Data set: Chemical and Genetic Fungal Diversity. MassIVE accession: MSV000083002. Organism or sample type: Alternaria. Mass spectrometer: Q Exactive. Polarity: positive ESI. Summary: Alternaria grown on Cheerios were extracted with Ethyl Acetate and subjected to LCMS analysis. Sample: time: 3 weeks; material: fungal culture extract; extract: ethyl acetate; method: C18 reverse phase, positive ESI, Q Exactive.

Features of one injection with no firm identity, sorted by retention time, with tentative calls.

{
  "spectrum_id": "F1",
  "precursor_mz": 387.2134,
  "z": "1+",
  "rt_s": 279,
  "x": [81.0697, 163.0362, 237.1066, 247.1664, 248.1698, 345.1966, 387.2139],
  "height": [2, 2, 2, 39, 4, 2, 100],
  "ann": ["C6H9+", "C7H8NaO3+", "", "C14H24NaO2+", "", "", "precursor"]
}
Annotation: Ion C21H32NaO5+, likely [M+Na]+ of C21H32O5; structure open. (p = 0.89).
Possible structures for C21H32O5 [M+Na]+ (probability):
Talarolutin B, CC1CC(=O)C2=C(O1)OC1(C)CCC3C(C)(C)C(O)CC(O)C3(C)C1C2: 0.18
Tricycloalternarene E, CC(CO)CCCC(C)C1=CCC2(C)OC3=C(CC12O)C(=O)C(O)CC3: 0.04
Tricycloalternarene 6b, CC(CCC(O)C(C)(C)O)C1=CCC2(C)OC3=C(CC12)C(=O)C(O)CC3: 0.03
Tricycloalternarene 6a, CC(CCC(O)C(C)(C)O)C1=CCC2(C)OC3=C(CC12)C(=O)CCC3O: 0.03
not listed: 0.72

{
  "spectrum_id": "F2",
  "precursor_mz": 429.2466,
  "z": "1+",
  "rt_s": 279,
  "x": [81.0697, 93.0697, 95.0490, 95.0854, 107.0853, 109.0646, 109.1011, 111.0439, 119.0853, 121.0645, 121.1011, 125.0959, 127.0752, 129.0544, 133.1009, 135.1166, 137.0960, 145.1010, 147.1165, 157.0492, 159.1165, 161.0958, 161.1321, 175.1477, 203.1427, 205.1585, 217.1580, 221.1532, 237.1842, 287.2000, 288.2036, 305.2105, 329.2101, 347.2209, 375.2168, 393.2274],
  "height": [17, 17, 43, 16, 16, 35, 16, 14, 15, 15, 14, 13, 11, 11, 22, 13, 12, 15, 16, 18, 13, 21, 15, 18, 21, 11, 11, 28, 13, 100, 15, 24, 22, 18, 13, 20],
  "ann": ["C6H9+", "C7H9+", "C6H7O+", "C7H11+", "C8H11+", "C7H9O+", "C8H13+", "C6H7O2+", "C9H11+", "C8H9O+", "", "C8H13O+", "C7H11O2+", "C6H9O3+", "", "C10H15+", "C9H13O+", "C11H13+", "", "C7H9O4+", "C12H15+", "C11H13O+", "C12H17+", "C13H19+", "C14H19O+", "C14H21O+", "C15H21O+", "C14H21O2+", "C15H25O2+", "C19H27O2+", "", "C19H29O3+", "C21H29O3+", "C21H31O4+ loss of CH6O4", "C22H31O5+ loss of 3 H2O", "C22H33O6+ loss of 2 H2O"]
}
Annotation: Ion C22H37O8+, likely [M+H]+ of C22H36O8; structure open. (p = 0.84)

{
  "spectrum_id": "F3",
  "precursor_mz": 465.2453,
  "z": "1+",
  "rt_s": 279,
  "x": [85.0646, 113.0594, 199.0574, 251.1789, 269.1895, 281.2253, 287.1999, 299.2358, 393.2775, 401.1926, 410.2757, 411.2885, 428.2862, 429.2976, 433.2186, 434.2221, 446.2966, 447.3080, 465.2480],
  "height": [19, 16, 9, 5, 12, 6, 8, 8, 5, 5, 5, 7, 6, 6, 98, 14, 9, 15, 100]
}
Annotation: Tentative formulas, best first: C23H38NaO8+ (56% of fragment height). Mass differences fit CH4O to 433.2186. By mass alone: 113.0594 C6H9O2+, 85.0646 C5H9O+.

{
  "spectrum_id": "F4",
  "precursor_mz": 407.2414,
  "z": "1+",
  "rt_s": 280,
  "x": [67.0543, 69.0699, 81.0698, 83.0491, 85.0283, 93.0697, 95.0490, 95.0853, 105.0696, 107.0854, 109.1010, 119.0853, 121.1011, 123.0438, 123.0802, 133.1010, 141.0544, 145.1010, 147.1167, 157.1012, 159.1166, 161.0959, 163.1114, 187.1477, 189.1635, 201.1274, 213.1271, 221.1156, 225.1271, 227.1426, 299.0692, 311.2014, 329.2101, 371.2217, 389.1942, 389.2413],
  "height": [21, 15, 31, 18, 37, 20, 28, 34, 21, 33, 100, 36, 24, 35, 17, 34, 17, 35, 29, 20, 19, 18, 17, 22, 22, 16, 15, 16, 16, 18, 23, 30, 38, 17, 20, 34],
  "ann": ["C5H7+", "C5H9+", "C6H9+", "C5H7O+", "C4H5O2+", "C7H9+", "C6H7O+", "C7H11+", "C8H9+", "C8H11+", "C8H13+", "C9H11+", "", "C7H7O2+", "C8H11O+", "", "C7H9O3+", "C11H13+", "", "C12H13+", "C12H15+", "C11H13O+", "C11H15O+", "C14H19+", "C14H21+", "C14H17O+", "C15H17O+", "", "", "C16H19O+", "", "", "C21H29O3+ loss of C2H6O3", "C23H31O4+ loss of 2 H2O", "", ""]
}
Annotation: Ion C23H35O6+, likely [M+H]+ of C23H34O6; structure open. (p = 0.87)

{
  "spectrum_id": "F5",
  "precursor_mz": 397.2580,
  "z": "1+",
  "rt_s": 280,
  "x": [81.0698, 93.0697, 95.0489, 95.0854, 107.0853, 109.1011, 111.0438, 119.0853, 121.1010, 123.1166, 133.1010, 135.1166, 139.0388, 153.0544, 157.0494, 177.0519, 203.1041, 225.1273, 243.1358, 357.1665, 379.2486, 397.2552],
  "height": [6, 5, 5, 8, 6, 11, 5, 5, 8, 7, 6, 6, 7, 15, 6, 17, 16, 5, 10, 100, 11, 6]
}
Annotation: Ion C22H37O6+, likely [M+H]+ of C22H36O6; structure open. Some main peaks are unassigned, so the spectrum may be mixed.

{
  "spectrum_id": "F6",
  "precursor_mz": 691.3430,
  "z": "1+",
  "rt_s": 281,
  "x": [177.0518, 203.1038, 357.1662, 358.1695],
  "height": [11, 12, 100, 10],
  "ann": ["C8H10NaO3+", "C11H16NaO2+", "C19H26NaO5+", ""]
}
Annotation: Ion formula probably C38H52NaO10+. This ion alone may not settle the call. (p = 0.75)

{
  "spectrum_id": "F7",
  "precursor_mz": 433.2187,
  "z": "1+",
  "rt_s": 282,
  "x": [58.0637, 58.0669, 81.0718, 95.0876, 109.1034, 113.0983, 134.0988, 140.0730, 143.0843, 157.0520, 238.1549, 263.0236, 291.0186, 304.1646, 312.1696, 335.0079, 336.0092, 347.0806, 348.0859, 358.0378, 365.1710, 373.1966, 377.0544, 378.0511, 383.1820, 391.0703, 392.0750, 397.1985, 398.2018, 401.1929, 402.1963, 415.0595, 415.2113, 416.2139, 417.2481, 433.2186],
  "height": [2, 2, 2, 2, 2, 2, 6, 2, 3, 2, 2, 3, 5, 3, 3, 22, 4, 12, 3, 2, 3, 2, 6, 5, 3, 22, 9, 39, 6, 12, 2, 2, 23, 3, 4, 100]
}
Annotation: Ion formula probably C22H34NaO7+. This ion alone may not settle the call.

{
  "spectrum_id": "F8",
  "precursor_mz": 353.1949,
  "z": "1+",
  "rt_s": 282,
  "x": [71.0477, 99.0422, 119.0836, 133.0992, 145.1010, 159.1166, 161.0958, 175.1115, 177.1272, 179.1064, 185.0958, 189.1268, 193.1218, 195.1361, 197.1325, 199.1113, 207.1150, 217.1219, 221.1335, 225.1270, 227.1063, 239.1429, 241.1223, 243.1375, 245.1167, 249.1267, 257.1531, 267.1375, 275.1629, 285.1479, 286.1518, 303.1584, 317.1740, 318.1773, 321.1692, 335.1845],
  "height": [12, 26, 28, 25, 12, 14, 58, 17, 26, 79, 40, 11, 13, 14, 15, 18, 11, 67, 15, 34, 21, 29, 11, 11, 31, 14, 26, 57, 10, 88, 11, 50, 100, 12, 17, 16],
  "ann": ["", "", "", "", "C11H13+", "C12H15+", "C11H13O+", "C12H15O+", "C12H17O+", "C11H15O2+", "C13H13O+", "C13H17O+", "C12H17O2+", "", "", "", "", "C14H17O2+", "", "C16H17O+", "", "C17H19O+", "C16H17O2+", "C16H19O2+", "", "C18H17O+", "C17H21O2+ loss of C2H8O4", "C18H19O2+ loss of CH10O4", "C17H23O3+ loss of C2H6O3", "C18H21O3+ loss of CH8O3", "", "C18H23O4+ loss of CH6O2", "C19H25O4+ loss of 2 H2O", "", "C18H25O5+ loss of CH4O", "C19H27O5+ loss of H2O"]
}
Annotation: Ion C19H29O6+, likely [M+H]+ of C19H28O6; structure open. (p = 0.86)

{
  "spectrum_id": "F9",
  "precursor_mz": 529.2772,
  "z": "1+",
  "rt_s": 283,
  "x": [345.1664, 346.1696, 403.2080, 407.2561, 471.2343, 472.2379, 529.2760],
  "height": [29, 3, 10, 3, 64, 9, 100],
  "ann": ["C18H26NaO5+", "", "C21H32NaO6+", "", "C25H36NaO7+ loss of C3H6O", "", "precursor"]
}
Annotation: Ion C28H42NaO8+, likely [M+Na]+ of C28H42O8; structure open. (p = 0.77)

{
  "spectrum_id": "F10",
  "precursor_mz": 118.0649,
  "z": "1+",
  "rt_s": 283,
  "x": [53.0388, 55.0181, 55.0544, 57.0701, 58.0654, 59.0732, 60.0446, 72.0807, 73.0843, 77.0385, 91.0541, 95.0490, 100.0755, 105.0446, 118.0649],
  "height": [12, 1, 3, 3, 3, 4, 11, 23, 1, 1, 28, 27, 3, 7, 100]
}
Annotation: Ion formula probably C8H8N+.

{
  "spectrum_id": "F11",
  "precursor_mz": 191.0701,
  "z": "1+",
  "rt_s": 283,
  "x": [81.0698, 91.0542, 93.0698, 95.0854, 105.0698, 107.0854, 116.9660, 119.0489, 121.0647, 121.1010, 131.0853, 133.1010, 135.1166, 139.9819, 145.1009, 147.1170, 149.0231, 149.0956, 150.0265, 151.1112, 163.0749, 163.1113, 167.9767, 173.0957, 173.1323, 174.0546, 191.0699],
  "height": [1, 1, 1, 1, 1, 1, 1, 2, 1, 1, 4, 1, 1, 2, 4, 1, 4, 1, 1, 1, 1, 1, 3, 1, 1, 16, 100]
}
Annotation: Likely calcium adduct ion: CaC5H15N2O3+. (p = 0.57)

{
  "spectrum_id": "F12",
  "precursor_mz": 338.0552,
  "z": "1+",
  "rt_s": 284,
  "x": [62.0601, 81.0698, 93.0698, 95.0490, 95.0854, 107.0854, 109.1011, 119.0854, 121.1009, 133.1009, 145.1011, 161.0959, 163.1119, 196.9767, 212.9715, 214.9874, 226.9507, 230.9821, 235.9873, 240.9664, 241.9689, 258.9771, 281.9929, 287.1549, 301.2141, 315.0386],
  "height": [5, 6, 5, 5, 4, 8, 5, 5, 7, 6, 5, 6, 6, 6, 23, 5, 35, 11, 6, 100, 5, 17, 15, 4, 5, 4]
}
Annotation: Reads as inorganic or metal-containing ion. (p = 0.80)

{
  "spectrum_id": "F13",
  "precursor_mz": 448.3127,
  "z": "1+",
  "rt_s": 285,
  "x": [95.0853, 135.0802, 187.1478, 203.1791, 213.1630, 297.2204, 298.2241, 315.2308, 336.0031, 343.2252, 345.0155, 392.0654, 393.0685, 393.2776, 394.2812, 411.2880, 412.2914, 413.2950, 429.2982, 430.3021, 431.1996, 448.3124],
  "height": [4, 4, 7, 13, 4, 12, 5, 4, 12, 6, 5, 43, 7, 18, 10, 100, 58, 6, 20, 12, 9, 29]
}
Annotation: Ion formula probably C27H43O5+. What was isolated is the M+1 isotope of that ion. (p = 0.74)

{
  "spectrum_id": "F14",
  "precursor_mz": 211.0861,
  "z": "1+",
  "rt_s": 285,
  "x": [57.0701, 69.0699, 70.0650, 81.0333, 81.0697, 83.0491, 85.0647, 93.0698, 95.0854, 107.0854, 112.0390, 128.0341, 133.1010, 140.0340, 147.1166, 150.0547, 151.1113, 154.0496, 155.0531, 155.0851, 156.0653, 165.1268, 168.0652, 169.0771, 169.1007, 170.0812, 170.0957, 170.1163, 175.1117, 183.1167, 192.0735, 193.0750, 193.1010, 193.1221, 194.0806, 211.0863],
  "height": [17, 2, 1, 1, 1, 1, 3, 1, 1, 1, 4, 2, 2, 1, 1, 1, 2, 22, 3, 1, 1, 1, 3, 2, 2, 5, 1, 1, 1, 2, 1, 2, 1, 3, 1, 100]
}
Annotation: Ion formula probably C13H11N2O+. This spectrum alone may not be enough to confirm it.

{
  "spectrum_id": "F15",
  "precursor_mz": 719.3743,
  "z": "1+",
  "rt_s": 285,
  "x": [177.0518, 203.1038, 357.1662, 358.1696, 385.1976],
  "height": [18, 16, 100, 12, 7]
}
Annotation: Tentative formulas, best first: C40H56NaO10+ (100% of fragment height). Top candidate: [M+Na]+ of C40H56O10. If C40H56NaO10+: fragments: 385.1976 C21H30NaO5+, 357.1662 C19H26NaO5+, 203.1038 C11H16NaO2+, 177.0518 C8H10NaO3+.

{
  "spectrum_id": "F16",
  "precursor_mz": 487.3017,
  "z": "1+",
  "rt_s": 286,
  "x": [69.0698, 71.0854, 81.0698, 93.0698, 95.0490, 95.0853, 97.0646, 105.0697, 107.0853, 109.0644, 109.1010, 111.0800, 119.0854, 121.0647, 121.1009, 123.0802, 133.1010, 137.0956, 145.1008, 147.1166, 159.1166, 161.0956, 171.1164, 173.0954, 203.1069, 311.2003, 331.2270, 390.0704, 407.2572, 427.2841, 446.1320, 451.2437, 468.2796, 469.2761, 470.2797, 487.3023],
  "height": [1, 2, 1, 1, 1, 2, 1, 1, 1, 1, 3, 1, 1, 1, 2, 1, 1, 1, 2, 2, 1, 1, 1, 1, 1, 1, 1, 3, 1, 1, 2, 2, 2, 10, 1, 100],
  "ann": ["C5H9+", "C5H11+", "C6H9+", "C7H9+", "C6H7O+", "C7H11+", "C6H9O+", "C8H9+", "C8H11+", "C7H9O+", "C8H13+", "C7H11O+", "C9H11+", "C8H9O+", "", "C8H11O+", "", "C9H13O+", "C11H13+", "", "C12H15+", "C11H13O+", "C13H15+", "C12H13O+", "C13H15O2+", "", "C21H31O3+", "", "", "C27H39O4+ loss of H5NaO2", "", "", "", "", "", "precursor"]
}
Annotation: Ion C27H44NaO6+, likely [M+Na]+ of C27H44O6; structure open. This scan alone may not settle the call. (p = 0.76).
Possible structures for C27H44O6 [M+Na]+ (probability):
Ecdysone, CC(C(O)CCC(C)(C)O)C1CCC2(O)C3=CC(=O)C4CC(O)C(O)CC4(C)C3CCC12C: 0.30
2-Deoxy-20-hydroxyecdysone, CC(C)(O)CCC(O)C(C)(O)C1CCC2(O)C3=CC(=O)C4CC(O)CCC4(C)C3CCC12C: 0.09
not listed: 0.61
